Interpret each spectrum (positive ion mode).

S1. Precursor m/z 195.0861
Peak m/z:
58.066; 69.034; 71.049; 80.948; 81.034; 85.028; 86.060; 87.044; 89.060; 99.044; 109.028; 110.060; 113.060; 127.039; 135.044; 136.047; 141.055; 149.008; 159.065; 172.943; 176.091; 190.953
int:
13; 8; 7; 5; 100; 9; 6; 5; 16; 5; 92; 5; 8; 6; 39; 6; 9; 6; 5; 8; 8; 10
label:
-; C4H5O+; C4H7O+; -; C5H5O+; C4H5O2+; -; C4H7O2+; C4H9O2+; C5H7O2+ (C2H8O4 lost); C6H5O2+ (CH10O4 lost); -; C6H9O2+ (CH6O4 lost); C6H7O3+ (CH8O3 lost); -; -; C7H9O3+ (3 H2O lost); -; C7H11O4+ (2 H2O lost); -; -; -
-> [M+H]+ of C7H14O6; a weak lead is Quebrachitol, COC1C(O)C(O)C(O)C(O)C1O or something close to it. Class: Organooxygen compounds. Eluted at 14 s.
Chance of each structure for C7H14O6 [M+H]+: Quebrachitol, COC1C(O)C(O)C(O)C(O)C1O: 0.55; COCC1(O)C(O)C(O)C(O)C1O (in silico): 0.04; none of these: 0.41

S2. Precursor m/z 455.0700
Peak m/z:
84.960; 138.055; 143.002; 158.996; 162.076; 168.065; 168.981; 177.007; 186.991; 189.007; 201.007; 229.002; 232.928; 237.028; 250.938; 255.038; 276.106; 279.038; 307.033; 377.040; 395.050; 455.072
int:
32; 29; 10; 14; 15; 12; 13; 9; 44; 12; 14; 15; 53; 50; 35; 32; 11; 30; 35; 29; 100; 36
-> Neutral losses: C2H4O2 to 395.050, C6H8O6 to 279.038. Eluted at 21 s.

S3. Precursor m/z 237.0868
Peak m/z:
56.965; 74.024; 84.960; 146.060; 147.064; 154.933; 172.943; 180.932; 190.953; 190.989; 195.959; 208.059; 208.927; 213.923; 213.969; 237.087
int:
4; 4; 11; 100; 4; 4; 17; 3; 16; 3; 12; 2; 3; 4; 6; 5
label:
-; -; -; C9H8NO+ (C2H5NO3 lost); -; -; -; -; -; -; -; -; -; -; -; C11H13N2O4+ (precursor)
-> Ion formula probably C11H13N2O4+. Eluted at 24 s.
Chance of each structure for C11H12N2O4 [M+H]+: 2-amino-3-[(3S)-3-hydroperoxyindol-3-yl]propanoic acid, NC(CC1(OO)C=Nc2ccccc21)C(=O)O: 0.13; Formylkynurenine, NC(CC(=O)c1ccccc1NC=O)C(=O)O: 0.09; 3-(3-hydroxy-2-oxo-2,3-dihydro-1H-indol-3-yl)-alanine, NC(CC1(O)C(=O)Nc2ccccc21)C(=O)O: 0.04; none of these: 0.74

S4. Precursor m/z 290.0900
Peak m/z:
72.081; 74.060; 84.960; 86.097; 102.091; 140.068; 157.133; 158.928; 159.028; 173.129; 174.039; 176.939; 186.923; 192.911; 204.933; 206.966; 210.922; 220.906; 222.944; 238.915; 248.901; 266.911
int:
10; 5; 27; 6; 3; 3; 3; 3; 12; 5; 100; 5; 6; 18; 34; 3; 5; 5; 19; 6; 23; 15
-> By mass alone: 86.097 C5H12N+, 72.081 C4H10N+. Eluted at 24 s.

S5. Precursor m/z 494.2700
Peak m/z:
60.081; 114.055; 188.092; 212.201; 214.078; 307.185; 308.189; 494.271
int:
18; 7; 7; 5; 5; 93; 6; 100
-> By mass alone: 114.055 C5H8NO2+, 60.081 C3H10N+. Ranked ion formulas (unconfirmed): C23H45NO6PS+ (score 0.08, explains 100%). Eluted at 25 s.

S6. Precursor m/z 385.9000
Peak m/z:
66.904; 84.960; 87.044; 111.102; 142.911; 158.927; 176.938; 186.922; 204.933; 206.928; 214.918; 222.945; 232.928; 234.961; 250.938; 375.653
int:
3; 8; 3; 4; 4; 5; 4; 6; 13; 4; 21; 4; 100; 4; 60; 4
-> Reads as inorganic or metal-containing ion. Eluted at 25 s.

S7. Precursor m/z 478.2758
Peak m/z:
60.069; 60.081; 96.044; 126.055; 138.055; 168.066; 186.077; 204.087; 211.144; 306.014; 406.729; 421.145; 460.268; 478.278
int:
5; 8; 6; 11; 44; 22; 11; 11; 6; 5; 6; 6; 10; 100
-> Neutral losses: H2O to 460.268. By mass alone: 126.055 C6H8NO2+, 60.081 C3H10N+. Eluted at 28 s.

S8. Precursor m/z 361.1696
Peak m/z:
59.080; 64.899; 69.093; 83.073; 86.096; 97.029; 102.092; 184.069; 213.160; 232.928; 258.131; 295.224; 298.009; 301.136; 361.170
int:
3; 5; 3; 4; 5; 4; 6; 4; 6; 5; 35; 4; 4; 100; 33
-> Ion formula probably C14H25N4O7+. A better scan would help confirm this. Eluted at 38 s.

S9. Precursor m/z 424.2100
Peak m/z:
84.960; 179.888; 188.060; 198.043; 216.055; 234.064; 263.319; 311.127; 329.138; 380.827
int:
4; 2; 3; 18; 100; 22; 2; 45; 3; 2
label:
-; -; -; C11H6N2O2+•; -; C11H10N2O4+•; -; C19H19O4+; -; -
-> Ion formula probably C20H30N3O7+. A better scan would help confirm this. Eluted at 62 s.
Chance of each structure for C20H29N3O7 [M+H]+: Ile-Tyr-Glu, CCC(C)C(N)C(=O)NC(Cc1ccc(O)cc1)C(=O)NC(CCC(=O)O)C(=O)O: 0.27; Leu-Tyr-Glu, CC(C)CC(N)C(=O)NC(Cc1ccc(O)cc1)C(=O)NC(CCC(=O)O)C(=O)O: 0.05; none of these: 0.68

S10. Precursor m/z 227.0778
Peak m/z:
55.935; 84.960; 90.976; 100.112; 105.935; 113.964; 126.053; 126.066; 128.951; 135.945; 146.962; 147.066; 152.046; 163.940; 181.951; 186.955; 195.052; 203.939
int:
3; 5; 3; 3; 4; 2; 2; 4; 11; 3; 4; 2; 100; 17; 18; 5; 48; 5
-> Ion formula probably C11H12N2NaO2+. Another ion of the same compound would help confirm this. Some main peaks are unassigned, so the spectrum may be mixed. Eluted at 84 s.

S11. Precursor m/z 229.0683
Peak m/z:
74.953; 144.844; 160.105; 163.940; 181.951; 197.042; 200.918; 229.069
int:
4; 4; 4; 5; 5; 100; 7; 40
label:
-; -; -; -; -; C7H10NaO5+ (CH4O lost); -; C8H14NaO6+ (precursor)
-> Ion formula probably C8H14NaO6+. The call may need more than this one scan. Eluted at 86 s.

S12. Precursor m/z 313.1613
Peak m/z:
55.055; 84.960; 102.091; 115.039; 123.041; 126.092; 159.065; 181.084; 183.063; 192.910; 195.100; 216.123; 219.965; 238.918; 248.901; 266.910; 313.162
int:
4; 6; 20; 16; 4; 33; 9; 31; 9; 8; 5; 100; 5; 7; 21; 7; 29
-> Ion formula probably C14H26NaO6+. A better scan would help confirm this. Some main peaks are unassigned, so the spectrum may be mixed. Eluted at 96 s.

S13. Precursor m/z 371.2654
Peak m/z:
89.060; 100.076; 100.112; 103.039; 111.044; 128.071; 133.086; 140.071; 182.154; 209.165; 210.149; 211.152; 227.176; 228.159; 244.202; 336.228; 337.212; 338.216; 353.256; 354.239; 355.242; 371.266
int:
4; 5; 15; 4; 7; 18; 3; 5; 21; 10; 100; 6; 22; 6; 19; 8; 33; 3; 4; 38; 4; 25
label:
-; C5H10NO+; C6H14N+; C4H7O3+; C6H7O2+; C6H10NO2+; -; C7H10NO2+; C11H20NO+; C12H21N2O+; C12H20NO2+; -; C12H23N2O2+; C12H22NO3+; C12H26N3O2+; C18H30N3O3+ (H2O + NH3 lost); -; -; -; C18H32N3O4+ (NH3 lost); -; C18H35N4O4+ (precursor)
-> [M+H]+ of C18H34N4O4, probably N'-[6-[(6-amino-6-oxohexanoyl)amino]hexyl]hexanediamide, NC(=O)CCCCC(=O)NCCCCCCNC(=O)CCCCC(N)=O. Eluted at 104 s.
Chance of each structure for C18H34N4O4 [M+H]+: N'-[6-[(6-amino-6-oxohexanoyl)amino]hexyl]hexanediamide, NC(=O)CCCCC(=O)NCCCCCCNC(=O)CCCCC(N)=O: 0.76; none of these: 0.24

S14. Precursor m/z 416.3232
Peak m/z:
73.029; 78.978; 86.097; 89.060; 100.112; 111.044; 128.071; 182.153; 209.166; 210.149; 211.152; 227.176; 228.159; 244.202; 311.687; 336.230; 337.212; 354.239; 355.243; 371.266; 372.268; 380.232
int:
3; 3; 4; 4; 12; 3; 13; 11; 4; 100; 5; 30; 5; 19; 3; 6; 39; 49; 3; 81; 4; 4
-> Neutral losses: C2H7N to 371.266. By mass alone: 100.112 C6H14N+. Eluted at 104 s.

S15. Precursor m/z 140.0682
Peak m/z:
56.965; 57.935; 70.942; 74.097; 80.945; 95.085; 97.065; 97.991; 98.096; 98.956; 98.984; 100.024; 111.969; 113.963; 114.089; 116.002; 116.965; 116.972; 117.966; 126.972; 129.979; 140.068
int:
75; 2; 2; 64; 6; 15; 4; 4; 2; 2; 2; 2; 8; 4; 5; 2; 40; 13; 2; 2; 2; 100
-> No annotation. Eluted at 121 s.

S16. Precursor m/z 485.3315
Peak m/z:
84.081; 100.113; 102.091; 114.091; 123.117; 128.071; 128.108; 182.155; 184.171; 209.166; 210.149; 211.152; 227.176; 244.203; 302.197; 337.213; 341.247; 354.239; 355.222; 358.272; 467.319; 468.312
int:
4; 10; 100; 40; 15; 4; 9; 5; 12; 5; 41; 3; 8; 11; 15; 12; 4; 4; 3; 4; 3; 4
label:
-; C6H14N+; C5H12NO+; C6H12NO+; C9H15+; -; C7H14NO+; C11H20NO+; C11H22NO+; C12H21N2O+; C12H20NO2+; -; C12H23N2O2+; -; C15H28NO5+; C18H29N2O4+; -; -; -; -; -; -
-> Ion formula probably C24H45N4O6+. The call may need more than this one scan. Eluted at 127 s.

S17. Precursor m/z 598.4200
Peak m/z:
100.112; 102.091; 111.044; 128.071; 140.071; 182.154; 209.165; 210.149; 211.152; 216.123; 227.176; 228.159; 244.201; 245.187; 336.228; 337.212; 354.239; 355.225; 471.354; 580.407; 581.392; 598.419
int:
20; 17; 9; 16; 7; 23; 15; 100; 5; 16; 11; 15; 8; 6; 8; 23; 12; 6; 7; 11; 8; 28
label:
C6H14N+; C5H12NO+; C6H7O2+; C6H10NO2+; C7H10NO2+; C11H20NO+; C12H21N2O+; C12H20NO2+; -; -; C12H23N2O2+; C12H22NO3+; C12H26N3O2+; C12H25N2O3+; C18H30N3O3+; C18H29N2O4+; C18H32N3O4+; C18H31N2O5+; C24H47N4O5+; C30H54N5O6+ (H2O lost); C30H53N4O7+ (NH3 lost); C30H56N5O7+ (precursor)
-> Ion C30H56N5O7+, likely [M+H]+ of C30H55N5O7; structure open. Eluted at 134 s.

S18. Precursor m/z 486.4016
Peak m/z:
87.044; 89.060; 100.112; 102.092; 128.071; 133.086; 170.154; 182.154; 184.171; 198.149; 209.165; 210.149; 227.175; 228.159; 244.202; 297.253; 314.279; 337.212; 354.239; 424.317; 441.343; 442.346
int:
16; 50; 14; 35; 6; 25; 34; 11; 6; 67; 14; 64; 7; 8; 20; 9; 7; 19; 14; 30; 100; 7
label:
C4H7O2+; -; C6H14N+; C5H12NO+; C6H10NO2+; -; C10H20NO+; C11H20NO+; C11H22NO+; C11H20NO2+; C12H21N2O+; C12H20NO2+; C12H23N2O2+; C12H22NO3+; C12H26N3O2+; C17H33N2O2+; C17H36N3O2+; -; -; -; C23H45N4O4+ (C2H7N lost); -
-> Ion formula probably C25H52N5O4+. Eluted at 154 s.

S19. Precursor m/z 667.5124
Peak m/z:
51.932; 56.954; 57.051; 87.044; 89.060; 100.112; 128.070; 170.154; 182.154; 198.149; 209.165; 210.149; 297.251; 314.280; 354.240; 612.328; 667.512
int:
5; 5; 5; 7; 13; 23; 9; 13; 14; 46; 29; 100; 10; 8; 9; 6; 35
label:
-; -; -; C4H7O2+; -; C6H14N+; C6H10NO2+; C10H20NO+; C11H20NO+; C11H20NO2+; C12H21N2O+; C12H20NO2+; -; C17H36N3O2+; C18H32N3O4+; -; C35H67N6O6+ (precursor)
-> Ion C35H67N6O6+, likely [M+H]+ of C35H66N6O6; structure open. Eluted at 163 s.

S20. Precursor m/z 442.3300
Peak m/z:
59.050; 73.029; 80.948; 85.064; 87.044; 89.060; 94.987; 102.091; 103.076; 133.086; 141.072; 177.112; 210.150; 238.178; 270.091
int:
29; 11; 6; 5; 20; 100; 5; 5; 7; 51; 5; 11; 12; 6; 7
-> By mass alone: 103.076 C5H11O2+, 89.060 C4H9O2+, 87.044 C4H7O2+, 73.029 C3H5O2+, 59.050 C3H7O+. Ranked ion formulas (unconfirmed): C21H49NO6P+ (score 0.36, explains 79%). Eluted at 165 s.

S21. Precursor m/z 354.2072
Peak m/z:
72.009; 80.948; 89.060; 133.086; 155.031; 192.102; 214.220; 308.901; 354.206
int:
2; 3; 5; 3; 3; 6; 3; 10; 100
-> By mass alone: 89.060 C4H9O2+, 72.009 C2H2NO2+. Eluted at 185 s.

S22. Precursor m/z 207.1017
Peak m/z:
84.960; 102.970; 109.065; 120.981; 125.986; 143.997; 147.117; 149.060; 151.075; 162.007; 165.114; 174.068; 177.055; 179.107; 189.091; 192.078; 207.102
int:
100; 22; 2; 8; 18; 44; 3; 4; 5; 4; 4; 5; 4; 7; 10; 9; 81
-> Ion formula probably C12H15O3+. Another ion of the same compound would help confirm this. Some main peaks are unassigned, so the spectrum may be mixed. Eluted at 186 s.

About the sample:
Source given for the study: environmental samples
Instrument: Q Exactive
Preparation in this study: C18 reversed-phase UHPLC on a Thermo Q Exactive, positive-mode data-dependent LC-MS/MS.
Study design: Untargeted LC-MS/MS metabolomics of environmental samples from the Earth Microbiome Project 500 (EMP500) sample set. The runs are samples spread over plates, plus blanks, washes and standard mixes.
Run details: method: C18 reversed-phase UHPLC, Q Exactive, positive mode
Title: EMP 500 Metabolomics
